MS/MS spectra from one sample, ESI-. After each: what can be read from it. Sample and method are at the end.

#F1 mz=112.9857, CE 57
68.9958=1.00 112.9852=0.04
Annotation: Precursor loses CO2 to 68.9958. [M-H]- of C2HF3O2; best candidate, uncertain: Trifluoroacetic acid, O=C(O)C(F)(F)F. Class: Carboxylic acids and derivatives. Retention 392 s.
Structure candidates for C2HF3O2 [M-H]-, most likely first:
  Trifluoroacetic acid, O=C(O)C(F)(F)F 0.60
  2,2-difluoro-2-hydroxyacetyl fluoride, O=C(F)C(O)(F)F 0.07
  3,3,4-trifluorodioxetane, FC1OOC1(F)F 0.05
  something else 0.28

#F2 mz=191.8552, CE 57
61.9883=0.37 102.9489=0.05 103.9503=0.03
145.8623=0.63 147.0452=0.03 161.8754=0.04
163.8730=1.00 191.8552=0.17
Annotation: Likely inorganic or metal-containing ion. Retention 392 s.

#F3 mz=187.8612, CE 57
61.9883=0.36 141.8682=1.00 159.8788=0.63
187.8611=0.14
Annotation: Likely inorganic or metal-containing ion. Retention 394 s.

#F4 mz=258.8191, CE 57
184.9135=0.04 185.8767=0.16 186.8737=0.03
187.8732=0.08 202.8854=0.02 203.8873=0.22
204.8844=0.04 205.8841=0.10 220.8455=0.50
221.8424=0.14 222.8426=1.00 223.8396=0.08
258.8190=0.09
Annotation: Likely inorganic or metal-containing ion. Retention 397 s.

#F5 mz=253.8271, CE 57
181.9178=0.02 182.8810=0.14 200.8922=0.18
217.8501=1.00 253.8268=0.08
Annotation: Likely inorganic or metal-containing ion. Retention 397 s.

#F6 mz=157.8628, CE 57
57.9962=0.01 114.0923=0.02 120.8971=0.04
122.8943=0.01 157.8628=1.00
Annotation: Likely inorganic or metal-containing ion. Retention 398 s.

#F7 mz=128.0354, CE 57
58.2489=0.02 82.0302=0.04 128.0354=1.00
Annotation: Precursor loses CH2O2 to 82.0302. Composition C5H6NO3-; not identified further. A better scan would help confirm this. Retention 398 s.

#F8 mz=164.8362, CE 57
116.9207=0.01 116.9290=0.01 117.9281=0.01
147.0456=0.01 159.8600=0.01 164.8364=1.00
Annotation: Likely inorganic or metal-containing ion. Retention 399 s.

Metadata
Study organism: Eggerthella lenta
Mass spectrometer: Thermo Q Exactive HF hybrid Orbitrap
Run details: time: 44; strain: 2243; arg group: R; sample: R_2243_TP3i_1; time point: TP3; chromatography: HILIC; ACQUITY UPLC BEH Amide (150 x 2.1mm,1.7um)
Title: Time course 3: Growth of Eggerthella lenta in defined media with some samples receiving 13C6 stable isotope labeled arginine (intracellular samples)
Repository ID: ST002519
